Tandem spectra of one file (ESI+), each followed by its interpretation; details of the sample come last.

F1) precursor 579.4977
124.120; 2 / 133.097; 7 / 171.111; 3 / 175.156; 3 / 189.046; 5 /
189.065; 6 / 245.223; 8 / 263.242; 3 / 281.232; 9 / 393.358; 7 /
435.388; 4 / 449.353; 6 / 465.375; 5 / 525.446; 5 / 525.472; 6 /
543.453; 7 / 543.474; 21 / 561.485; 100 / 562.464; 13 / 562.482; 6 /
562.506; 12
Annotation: Ion formula probably C36H67O5+. (p = 0.61). Eluted at 4.0 min.

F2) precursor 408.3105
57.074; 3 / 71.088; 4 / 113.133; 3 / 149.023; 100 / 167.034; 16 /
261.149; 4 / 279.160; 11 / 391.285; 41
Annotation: Peaks explained: 391.285 C24H39O4+, 279.160 C16H23O4+, 167.034 C8H7O4+, 149.023 C8H5O3+. Ion C24H42NO4+, likely [M+NH4]+ of C24H38O4; structure open. Likely class: Benzene and substituted derivatives. (p = 0.87). Eluted at 4.0 min.
Candidates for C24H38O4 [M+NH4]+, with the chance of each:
  Bis(2-ethylhexyl) terephthalate, CCCCC(CC)COC(=O)c1ccc(C(=O)OCC(CC)CCCC)cc1: 0.30
  bis(2-ethylhexyl) benzene-1,3-dicarboxylate, CCCCC(CC)COC(=O)c1cccc(C(=O)OCC(CC)CCCC)c1: 0.09
  dioctyl benzene-1,4-dicarboxylate, CCCCCCCCOC(=O)c1ccc(C(=O)OCCCCCCCC)cc1: 0.06
  bis(6-methylheptyl) benzene-1,3-dicarboxylate, CC(C)CCCCCOC(=O)c1cccc(C(=O)OCCCCCC(C)C)c1: 0.04
  dioctyl benzene-1,3-dicarboxylate, CCCCCCCCOC(=O)c1cccc(C(=O)OCCCCCCCC)c1: 0.04
  not listed: 0.47

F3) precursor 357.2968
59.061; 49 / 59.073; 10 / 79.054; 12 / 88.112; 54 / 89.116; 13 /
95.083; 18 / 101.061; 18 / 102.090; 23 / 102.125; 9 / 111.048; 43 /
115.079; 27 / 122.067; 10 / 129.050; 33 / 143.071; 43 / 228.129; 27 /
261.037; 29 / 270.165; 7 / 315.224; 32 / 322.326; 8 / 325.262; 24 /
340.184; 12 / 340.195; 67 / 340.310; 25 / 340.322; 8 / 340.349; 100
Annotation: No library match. Formula: undetermined. By mass alone: 143.071 C7H11O3+, 88.112 C5H14N+, 79.054 C6H7+, 59.061 C2H7N2+. Eluted at 4.1 min.

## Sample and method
Study design: Glioblastoma stem-like cells (GSC 8-11) were transduced with lentiviral shRNA against ACADM (two hairpins) or a scrambled control to see how lipid levels change when ACADM is knocked down. Each sample was split into four replicates for lipidomics.
Run type: pooled QC
Dataset: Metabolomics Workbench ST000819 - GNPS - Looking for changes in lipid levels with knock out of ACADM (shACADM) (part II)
Keywords: Metabolomics Workbench, ST000819, MS analysis
